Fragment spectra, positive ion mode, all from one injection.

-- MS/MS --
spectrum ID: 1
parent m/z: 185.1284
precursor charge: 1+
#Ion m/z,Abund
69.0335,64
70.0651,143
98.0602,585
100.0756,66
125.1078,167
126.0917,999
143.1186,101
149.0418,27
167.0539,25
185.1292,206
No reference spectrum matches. No formula scored well. Small ions: 126.0917 C7H12NO+, 125.1078 C7H13N2+, 100.0756 C5H10NO+, 98.0602 C5H8NO+, 70.0651 C4H8N+, 69.0335 C4H5O+. It comes off at 4.3 min.

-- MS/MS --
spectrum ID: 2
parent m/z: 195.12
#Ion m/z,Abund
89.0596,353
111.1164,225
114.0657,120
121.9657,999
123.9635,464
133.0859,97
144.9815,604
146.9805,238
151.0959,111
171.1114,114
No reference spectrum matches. No formula scored well. Small ions: 114.0657 C4H8N3O+, 111.1164 C8H15+. It comes off at 0.8 min.

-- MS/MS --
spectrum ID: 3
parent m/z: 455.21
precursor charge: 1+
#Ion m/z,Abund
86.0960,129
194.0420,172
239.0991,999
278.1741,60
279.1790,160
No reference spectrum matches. No formula scored well. Small ions: 86.0960 C5H12N+. It comes off at 4.7 min.

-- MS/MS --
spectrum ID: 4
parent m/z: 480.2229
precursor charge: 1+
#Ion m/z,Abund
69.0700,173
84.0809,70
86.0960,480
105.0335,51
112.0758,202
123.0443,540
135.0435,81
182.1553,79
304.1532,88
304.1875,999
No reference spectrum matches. No formula scored well. Small ions: 123.0443 C7H7O2+, 112.0758 C6H10NO+, 86.0960 C5H12N+, 84.0809 C5H10N+, 69.0700 C5H9+. Commonly read as 86.0960 (leucine or isoleucine immonium), though other structures fit. It comes off at 4.1 min.

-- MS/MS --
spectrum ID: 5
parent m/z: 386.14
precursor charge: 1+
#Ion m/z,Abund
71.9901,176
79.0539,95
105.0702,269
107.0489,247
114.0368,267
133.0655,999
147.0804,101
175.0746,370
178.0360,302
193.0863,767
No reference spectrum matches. No formula scored well. Small ions: 107.0489 C7H7O+, 105.0702 C8H9+, 79.0539 C6H7+. It comes off at 4.8 min.

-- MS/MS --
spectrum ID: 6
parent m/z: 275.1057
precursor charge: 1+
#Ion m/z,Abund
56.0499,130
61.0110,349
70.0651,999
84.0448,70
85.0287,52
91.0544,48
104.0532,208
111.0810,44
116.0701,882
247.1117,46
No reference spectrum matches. No formula scored well. Small ions: 116.0701 C5H10NO2+, 85.0287 C4H5O2+, 84.0448 C4H6NO+, 70.0651 C4H8N+, 56.0499 C3H6N+. Commonly read as 70.0651 (proline immonium), though other structures fit. It comes off at 4.4 min.

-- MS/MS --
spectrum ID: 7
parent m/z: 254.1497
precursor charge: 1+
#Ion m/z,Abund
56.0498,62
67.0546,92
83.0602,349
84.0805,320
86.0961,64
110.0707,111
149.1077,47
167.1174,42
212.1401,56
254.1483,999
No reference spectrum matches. No formula scored well. Small ions: 167.1174 C9H15N2O+, 149.1077 C9H13N2+, 86.0961 C5H12N+, 84.0805 C5H10N+, 83.0602 C4H7N2+, 67.0546 C5H7+, 56.0498 C3H6N+. Commonly read as 86.0961 (leucine or isoleucine immonium), 84.0805 (lysine or pipecolate immonium), though other structures fit. It comes off at 4.4 min.

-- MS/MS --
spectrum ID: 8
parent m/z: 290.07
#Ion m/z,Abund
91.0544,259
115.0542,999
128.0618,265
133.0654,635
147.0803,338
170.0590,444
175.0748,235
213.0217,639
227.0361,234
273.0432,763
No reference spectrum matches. No formula scored well. Small ions: 115.0542 C9H7+, 91.0544 C7H7+. Commonly read as 91.0544 (benzyl or tropylium), though other structures fit. It comes off at 4.5 min.

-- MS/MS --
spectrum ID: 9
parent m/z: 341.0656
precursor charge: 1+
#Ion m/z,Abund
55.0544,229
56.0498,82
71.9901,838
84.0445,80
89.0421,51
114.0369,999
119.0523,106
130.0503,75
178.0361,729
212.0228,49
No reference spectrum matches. No formula scored well. Small ions: 130.0503 C5H8NO3+, 84.0445 C4H6NO+, 56.0498 C3H6N+, 55.0544 C4H7+. It comes off at 5.3 min.

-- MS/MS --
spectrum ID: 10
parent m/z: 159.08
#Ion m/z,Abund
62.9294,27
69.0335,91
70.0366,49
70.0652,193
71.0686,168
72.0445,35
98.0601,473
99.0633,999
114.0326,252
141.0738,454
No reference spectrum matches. No formula scored well. Small ions: 69.0335 C4H5O+. It comes off at 5.1 min.

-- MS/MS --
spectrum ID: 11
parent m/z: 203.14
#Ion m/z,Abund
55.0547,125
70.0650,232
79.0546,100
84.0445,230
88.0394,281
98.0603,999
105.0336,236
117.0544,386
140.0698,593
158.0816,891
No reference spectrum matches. No formula scored well. Small ions: 158.0816 C7H12NO3+, 117.0544 C5H9O3+, 98.0603 C5H8NO+, 88.0394 C3H6NO2+, 84.0445 C4H6NO+, 79.0546 C6H7+, 70.0650 C4H8N+. Commonly read as 84.0445 (glutamate or glutamine fragment), 70.0650 (proline immonium), though other structures fit. It comes off at 5.1 min.

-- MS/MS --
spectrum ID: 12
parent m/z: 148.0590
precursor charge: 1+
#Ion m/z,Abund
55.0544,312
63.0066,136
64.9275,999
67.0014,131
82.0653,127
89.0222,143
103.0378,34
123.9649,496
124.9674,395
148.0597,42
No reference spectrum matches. No formula scored well. Small ions: 82.0653 C5H8N+. It comes off at 5.0 min.

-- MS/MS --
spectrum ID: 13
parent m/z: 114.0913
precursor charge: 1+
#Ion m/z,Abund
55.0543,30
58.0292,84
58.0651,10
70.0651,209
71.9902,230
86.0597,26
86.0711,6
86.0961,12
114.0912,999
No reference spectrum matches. No formula scored well. Small ions: 86.0961 C5H12N+, 86.0597 C4H8NO+, 70.0651 C4H8N+, 58.0292 C2H4NO+, 55.0543 C4H7+. Commonly read as 70.0651 (proline immonium), though other structures fit. It comes off at 4.3 min.

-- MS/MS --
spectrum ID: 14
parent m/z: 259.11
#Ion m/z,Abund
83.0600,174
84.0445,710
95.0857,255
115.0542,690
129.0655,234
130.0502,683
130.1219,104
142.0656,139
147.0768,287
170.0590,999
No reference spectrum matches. No formula scored well. Small ions: 147.0768 C5H11N2O3+, 130.0502 C5H8NO3+, 129.0655 C5H9N2O2+, 115.0542 C9H7+, 95.0857 C7H11+, 84.0445 C4H6NO+, 83.0600 C4H7N2+. Commonly read as 84.0445 (glutamate or glutamine fragment), though other structures fit. It comes off at 4.2 min.

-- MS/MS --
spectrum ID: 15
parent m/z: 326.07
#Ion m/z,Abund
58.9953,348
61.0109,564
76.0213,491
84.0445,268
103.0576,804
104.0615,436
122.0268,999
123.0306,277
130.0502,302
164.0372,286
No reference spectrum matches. No formula scored well. Small ions: 130.0502 C5H8NO3+, 84.0445 C4H6NO+. Commonly read as 84.0445 (glutamate or glutamine fragment), though other structures fit. It comes off at 3.9 min.

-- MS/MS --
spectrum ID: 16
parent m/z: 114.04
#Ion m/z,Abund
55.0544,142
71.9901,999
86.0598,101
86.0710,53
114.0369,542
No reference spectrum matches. No formula scored well. It comes off at 4.2 min.

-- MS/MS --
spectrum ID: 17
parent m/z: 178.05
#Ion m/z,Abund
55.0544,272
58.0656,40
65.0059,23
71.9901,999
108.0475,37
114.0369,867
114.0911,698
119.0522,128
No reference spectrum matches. No formula scored well. It comes off at 4.8 min.

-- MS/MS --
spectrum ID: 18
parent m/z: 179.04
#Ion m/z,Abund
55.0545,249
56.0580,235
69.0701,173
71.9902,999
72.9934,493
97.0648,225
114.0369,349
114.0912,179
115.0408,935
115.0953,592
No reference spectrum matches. No formula scored well. It comes off at 4.4 min.

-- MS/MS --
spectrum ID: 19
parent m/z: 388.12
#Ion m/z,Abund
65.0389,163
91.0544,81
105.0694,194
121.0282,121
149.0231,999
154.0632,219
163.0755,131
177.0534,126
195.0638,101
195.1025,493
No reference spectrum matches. No formula scored well. Small ions: 105.0694 C8H9+, 91.0544 C7H7+, 65.0389 C5H5+. It comes off at 4.3 min.

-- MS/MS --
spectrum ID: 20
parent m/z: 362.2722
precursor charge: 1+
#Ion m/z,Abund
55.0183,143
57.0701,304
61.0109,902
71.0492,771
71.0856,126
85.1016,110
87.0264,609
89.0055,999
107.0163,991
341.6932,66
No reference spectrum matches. No formula scored well. Small ions: 85.1016 C6H13+, 71.0856 C5H11+, 71.0492 C4H7O+, 57.0701 C4H9+, 55.0183 C3H3O+. It comes off at 3.5 min.

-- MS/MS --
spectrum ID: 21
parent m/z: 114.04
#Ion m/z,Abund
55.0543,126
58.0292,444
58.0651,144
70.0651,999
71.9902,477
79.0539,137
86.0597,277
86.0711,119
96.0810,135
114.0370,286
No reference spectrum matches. No formula scored well. It comes off at 5.1 min.

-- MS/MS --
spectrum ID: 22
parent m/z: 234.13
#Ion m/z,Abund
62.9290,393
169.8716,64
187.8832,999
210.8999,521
Reads as inorganic or metal-containing ion. It comes off at 5.3 min.

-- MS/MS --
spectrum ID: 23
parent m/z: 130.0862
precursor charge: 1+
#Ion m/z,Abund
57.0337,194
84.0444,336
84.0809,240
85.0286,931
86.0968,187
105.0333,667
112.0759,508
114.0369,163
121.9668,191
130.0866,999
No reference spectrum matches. No formula scored well. Small ions: 112.0759 C6H10NO+, 86.0968 C5H12N+, 85.0286 C4H5O2+, 84.0809 C5H10N+, 84.0444 C4H6NO+, 57.0337 C3H5O+. Commonly read as 86.0968 (leucine or isoleucine immonium), 84.0809 (lysine or pipecolate immonium), 84.0444 (glutamate or glutamine fragment), though other structures fit. It comes off at 5.3 min.

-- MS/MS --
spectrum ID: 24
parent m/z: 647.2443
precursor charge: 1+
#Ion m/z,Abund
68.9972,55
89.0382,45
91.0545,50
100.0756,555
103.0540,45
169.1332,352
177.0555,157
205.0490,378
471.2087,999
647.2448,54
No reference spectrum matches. No formula scored well. Small ions: 169.1332 C9H17N2O+, 100.0756 C5H10NO+, 91.0545 C7H7+. It comes off at 4.3 min.

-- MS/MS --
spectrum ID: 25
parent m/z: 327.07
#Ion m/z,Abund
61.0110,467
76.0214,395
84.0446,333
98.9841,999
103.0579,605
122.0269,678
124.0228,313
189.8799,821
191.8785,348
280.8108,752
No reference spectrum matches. No formula scored well. Small ions: 84.0446 C4H6NO+. Commonly read as 84.0446 (glutamate or glutamine fragment), though other structures fit. It comes off at 3.9 min.

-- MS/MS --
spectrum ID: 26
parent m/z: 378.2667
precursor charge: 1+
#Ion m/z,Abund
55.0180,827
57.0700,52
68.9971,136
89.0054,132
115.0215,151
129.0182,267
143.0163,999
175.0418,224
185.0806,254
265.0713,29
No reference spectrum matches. No formula scored well. Small ions: 129.0182 C5H5O4+, 57.0700 C4H9+, 55.0180 C3H3O+. It comes off at 3.5 min.

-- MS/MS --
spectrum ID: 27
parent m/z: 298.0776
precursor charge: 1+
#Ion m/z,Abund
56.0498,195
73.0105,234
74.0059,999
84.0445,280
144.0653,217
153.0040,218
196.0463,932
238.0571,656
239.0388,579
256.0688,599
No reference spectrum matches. No formula scored well. Small ions: 84.0445 C4H6NO+, 56.0498 C3H6N+. Commonly read as 84.0445 (glutamate or glutamine fragment), though other structures fit. It comes off at 4.0 min.

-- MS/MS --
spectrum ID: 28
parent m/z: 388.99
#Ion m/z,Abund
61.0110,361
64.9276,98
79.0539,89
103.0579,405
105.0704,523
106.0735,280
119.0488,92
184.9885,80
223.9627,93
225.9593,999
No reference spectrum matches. No formula scored well. Small ions: 79.0539 C6H7+. It comes off at 3.9 min.

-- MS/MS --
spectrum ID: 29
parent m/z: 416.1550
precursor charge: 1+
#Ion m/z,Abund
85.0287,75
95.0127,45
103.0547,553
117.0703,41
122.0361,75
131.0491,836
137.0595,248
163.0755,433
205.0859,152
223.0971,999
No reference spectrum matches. No formula scored well. Small ions: 103.0547 C8H7+, 85.0287 C4H5O2+. It comes off at 4.4 min.

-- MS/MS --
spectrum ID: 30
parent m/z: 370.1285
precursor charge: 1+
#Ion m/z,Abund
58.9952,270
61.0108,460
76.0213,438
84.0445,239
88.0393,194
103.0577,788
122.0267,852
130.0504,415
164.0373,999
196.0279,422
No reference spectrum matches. No formula scored well. Small ions: 88.0393 C3H6NO2+, 84.0445 C4H6NO+. Commonly read as 84.0445 (glutamate or glutamine fragment), though other structures fit. It comes off at 3.9 min.

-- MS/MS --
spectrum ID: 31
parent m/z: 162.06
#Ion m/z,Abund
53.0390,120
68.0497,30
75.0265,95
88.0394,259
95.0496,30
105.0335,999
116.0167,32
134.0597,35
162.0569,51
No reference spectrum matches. No formula scored well. Small ions: 88.0394 C3H6NO2+, 53.0390 C4H5+. It comes off at 4.8 min.

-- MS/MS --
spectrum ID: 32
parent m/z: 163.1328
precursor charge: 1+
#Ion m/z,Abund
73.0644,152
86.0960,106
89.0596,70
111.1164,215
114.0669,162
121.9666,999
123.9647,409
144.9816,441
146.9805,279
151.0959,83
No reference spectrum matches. No formula scored well. Small ions: 111.1164 C8H15+, 89.0596 C4H9O2+, 86.0960 C5H12N+, 73.0644 C4H9O+. It comes off at 0.9 min.

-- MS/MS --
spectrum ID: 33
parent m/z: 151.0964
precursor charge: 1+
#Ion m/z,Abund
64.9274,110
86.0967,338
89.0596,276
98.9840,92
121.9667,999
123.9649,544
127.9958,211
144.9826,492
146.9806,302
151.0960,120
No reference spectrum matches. No formula scored well. Small ions: 89.0596 C4H9O2+, 86.0967 C5H12N+. Commonly read as 89.0596 (polyethylene glycol unit), 86.0967 (leucine or isoleucine immonium), though other structures fit. It comes off at 3.3 min.

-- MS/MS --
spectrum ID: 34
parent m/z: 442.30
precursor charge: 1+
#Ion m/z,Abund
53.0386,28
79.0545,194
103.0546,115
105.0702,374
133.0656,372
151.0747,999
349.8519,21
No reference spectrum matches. No formula scored well. Small ions: 105.0702 C8H9+, 103.0546 C8H7+, 79.0545 C6H7+. It comes off at 3.4 min.

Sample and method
Organism: Homo sapiens
Acquired on: Q Exactive
Clinical group: resistant hypertension patients
Method: pHILIC, Q Exactive, positive mode MS/MS
Smoking: ExSmoker
Extract: chloroform/methanol/water (1:3:1)
Material: urine
Study: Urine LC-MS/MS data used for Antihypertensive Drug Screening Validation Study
